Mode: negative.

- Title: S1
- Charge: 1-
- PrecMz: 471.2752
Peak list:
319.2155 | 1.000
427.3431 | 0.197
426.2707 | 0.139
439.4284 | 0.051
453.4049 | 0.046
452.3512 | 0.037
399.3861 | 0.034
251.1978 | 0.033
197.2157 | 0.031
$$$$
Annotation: Ion formula probably C28H39O6-. This scan alone may not settle the call. RT 99.0 min. CE 35.

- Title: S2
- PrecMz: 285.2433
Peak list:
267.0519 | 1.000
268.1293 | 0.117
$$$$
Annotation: Ion formula probably C17H33O3-. Much of the strong signal is not assigned to this ion. RT 99.0 min. CE 35.

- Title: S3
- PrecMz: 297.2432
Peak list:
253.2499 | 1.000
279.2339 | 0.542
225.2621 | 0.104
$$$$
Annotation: Composition C18H33O3-; not identified further. This scan alone may not settle the call. RT 99.0 min. CE 35.

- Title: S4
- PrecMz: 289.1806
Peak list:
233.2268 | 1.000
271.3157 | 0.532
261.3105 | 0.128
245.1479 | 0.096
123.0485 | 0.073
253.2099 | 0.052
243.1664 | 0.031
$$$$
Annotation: Ion formula probably C18H25O3-. Much of the strong signal is not assigned to this ion. RT 99.1 min. CE 35.

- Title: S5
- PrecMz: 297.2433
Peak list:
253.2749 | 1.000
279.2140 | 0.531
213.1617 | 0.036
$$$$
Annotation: Composition C18H33O3-; not identified further. Another ion of the same compound would help confirm this. Much of the strong signal is not assigned to this ion. RT 99.1 min. CE 35.

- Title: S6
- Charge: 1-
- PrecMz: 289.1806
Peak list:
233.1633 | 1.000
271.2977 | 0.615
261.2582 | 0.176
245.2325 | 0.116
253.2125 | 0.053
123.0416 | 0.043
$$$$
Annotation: Ion formula probably C18H25O3-. Much of the strong signal is not assigned to this ion. RT 99.1 min. CE 35.

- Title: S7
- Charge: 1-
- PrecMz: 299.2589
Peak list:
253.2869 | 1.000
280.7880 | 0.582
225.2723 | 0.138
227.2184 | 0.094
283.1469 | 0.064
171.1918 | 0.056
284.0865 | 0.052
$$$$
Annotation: Ion formula probably C18H35O3-. Much of the strong signal is not assigned to this ion. RT 99.1 min. CE 35.

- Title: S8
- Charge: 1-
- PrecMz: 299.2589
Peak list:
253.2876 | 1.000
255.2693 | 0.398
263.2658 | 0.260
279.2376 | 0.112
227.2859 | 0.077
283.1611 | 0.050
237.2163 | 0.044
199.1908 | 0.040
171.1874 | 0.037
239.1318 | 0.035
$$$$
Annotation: Ion formula probably C18H35O3-. Much of the strong signal is not assigned to this ion. RT 99.2 min. CE 35.

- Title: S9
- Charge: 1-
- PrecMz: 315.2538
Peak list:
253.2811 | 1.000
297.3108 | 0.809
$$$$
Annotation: Ion formula probably C18H35O4-. Much of the strong signal is not assigned to this ion. RT 99.5 min. CE 35.

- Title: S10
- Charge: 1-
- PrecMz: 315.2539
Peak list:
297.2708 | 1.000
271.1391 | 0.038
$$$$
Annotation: Ion formula probably C18H35O4-. Much of the strong signal is not assigned to this ion. RT 99.6 min. CE 35.

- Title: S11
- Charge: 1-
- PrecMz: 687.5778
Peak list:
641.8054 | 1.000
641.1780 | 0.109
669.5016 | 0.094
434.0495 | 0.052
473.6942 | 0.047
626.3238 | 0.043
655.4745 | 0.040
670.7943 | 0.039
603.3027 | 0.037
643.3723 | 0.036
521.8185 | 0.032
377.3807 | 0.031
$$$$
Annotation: Ion formula probably C40H79O8-. Much of the strong signal is not assigned to this ion. RT 99.6 min. CE 35.

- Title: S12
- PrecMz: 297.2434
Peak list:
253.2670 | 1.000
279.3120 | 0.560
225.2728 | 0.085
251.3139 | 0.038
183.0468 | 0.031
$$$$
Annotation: Ion formula probably C18H33O3-. Much of the strong signal is not assigned to this ion. RT 99.6 min. CE 35.

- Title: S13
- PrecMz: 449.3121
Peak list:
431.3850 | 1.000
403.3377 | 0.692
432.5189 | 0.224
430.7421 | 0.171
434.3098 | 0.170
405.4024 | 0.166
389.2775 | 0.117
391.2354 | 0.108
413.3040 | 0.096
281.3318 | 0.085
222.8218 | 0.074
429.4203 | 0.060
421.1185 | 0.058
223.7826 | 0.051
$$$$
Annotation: Ion formula probably C23H45O8-. This scan alone may not settle the call. Much of the strong signal is not assigned to this ion. RT 99.7 min. CE 35.

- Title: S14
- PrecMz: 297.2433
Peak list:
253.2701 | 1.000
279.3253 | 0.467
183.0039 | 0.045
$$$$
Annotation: Ion formula probably C18H33O3-. This scan alone may not settle the call. Much of the strong signal is not assigned to this ion. RT 99.7 min. CE 35.

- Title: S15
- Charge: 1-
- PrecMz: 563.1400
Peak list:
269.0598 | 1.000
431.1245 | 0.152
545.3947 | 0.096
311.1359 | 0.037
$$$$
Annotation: [M-H]- of C26H28O14; a weak lead is Apiin, O=c1cc(-c2ccc(O)cc2)oc2cc(OC3OC(CO)C(O)C(O)C3OC3OCC(O)(CO)C3O)cc(O)c12 or something close to it. This scan alone may not settle the call. The spectrum may be mixed. RT 99.7 min. CE 35.
Chance of each structure for C26H28O14 [M-H]-: 0.16 Schaftoside, O=c1cc(-c2ccc(O)cc2)oc2c(C3OCC(O)C(O)C3O)c(O)c(C3OC(CO)C(O)C(O)C3O)c(O)c12; 0.05 Apiin, O=c1cc(-c2ccc(O)cc2)oc2cc(OC3OC(CO)C(O)C(O)C3OC3OCC(O)(CO)C3O)cc(O)c12; 0.03 Isoschaftoside, O=c1cc(-c2ccc(O)cc2)oc2c(C3OC(CO)C(O)C(O)C3O)c(O)c(C3OCC(O)C(O)C3O)c(O)c12; 0.76 other

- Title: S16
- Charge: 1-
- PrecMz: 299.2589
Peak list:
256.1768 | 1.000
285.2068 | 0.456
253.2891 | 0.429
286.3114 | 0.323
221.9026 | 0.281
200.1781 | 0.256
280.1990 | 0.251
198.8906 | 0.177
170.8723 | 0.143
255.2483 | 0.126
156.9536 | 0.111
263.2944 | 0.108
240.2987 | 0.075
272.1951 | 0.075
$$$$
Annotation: Ion formula probably C18H35O3-. Much of the strong signal is not assigned to this ion. RT 99.7 min. CE 35.

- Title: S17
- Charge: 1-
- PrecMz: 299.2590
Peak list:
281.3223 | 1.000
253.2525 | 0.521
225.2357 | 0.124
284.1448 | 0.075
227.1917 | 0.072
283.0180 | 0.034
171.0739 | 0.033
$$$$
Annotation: Composition C18H35O3-; not identified further. Much of the strong signal is not assigned to this ion. RT 99.7 min. CE 35.

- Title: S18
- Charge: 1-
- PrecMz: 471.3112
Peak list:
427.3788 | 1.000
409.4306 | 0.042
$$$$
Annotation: Ion formula probably C29H43O5-. Much of the strong signal is not assigned to this ion. RT 99.8 min. CE 35.

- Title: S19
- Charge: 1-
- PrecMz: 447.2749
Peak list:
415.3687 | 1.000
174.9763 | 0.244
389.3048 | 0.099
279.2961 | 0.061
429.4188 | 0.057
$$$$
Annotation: Composition C26H39O6-; not identified further. This scan alone may not settle the call. Much of the strong signal is not assigned to this ion. RT 99.9 min. CE 35.

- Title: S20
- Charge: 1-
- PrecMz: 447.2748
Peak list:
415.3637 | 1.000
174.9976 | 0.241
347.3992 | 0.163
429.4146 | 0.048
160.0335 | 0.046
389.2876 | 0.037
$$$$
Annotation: Composition C26H39O6-; not identified further. This scan alone may not settle the call. Much of the strong signal is not assigned to this ion. RT 99.9 min. CE 35.

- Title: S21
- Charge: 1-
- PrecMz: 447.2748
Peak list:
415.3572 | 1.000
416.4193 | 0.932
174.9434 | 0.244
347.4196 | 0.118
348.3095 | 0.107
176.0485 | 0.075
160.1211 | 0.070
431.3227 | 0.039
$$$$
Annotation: Composition C26H39O6-; not identified further. This scan alone may not settle the call. Much of the strong signal is not assigned to this ion. RT 99.9 min. CE 35.

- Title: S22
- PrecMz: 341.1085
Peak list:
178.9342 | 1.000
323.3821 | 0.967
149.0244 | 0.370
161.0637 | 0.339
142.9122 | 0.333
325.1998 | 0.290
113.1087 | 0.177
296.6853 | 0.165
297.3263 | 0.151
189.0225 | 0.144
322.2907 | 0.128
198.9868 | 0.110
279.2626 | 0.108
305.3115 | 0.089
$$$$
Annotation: No annotation. RT 100.0 min. CE 35.

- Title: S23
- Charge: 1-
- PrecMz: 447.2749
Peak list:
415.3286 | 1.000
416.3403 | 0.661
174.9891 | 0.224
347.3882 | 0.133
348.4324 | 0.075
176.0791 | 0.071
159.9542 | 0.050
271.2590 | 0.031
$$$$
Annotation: Composition C26H39O6-; not identified further. This scan alone may not settle the call. Much of the strong signal is not assigned to this ion. RT 100.0 min. CE 35.

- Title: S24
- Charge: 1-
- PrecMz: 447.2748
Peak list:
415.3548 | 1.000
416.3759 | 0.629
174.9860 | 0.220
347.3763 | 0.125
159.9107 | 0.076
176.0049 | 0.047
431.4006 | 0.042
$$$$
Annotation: Composition C26H39O6-; not identified further. This scan alone may not settle the call. Much of the strong signal is not assigned to this ion. RT 100.0 min. CE 35.

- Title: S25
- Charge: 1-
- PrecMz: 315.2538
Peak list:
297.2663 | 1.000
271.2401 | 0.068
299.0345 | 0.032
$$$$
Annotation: Ion formula probably C18H35O4-. Much of the strong signal is not assigned to this ion. RT 100.1 min. CE 35.

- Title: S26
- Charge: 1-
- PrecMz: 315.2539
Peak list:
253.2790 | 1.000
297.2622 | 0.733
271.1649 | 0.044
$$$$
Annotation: Ion formula probably C18H35O4-. Much of the strong signal is not assigned to this ion. RT 100.2 min. CE 35.

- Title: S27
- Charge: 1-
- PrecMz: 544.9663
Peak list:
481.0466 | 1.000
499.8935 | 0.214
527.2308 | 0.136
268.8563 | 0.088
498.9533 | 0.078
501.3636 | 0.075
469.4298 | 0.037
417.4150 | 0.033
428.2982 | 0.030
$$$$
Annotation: Likely inorganic or metal-containing ion. This scan alone may not settle the call. RT 100.3 min. CE 35.

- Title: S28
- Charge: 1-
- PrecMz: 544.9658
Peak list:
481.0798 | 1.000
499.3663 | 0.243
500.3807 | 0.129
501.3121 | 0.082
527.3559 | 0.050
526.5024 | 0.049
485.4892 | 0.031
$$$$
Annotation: Likely inorganic or metal-containing ion. This scan alone may not settle the call. RT 100.3 min. CE 35.

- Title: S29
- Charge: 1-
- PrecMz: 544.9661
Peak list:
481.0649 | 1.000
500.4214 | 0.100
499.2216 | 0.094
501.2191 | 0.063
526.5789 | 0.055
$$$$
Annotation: Likely inorganic or metal-containing ion. This scan alone may not settle the call. RT 100.4 min. CE 35.

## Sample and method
Listed for the study as a whole: Petroselinum crispum, blank sample
Instrument: LTQ-FT (Thermo Fisher Scientific)
Sample metadata: treatment: cultivation shelf grown, 34S labeled; organism: Petroselinum crispum; cultivar: Paramount; tissue: root
Dataset: LC-MS analysis of parsley
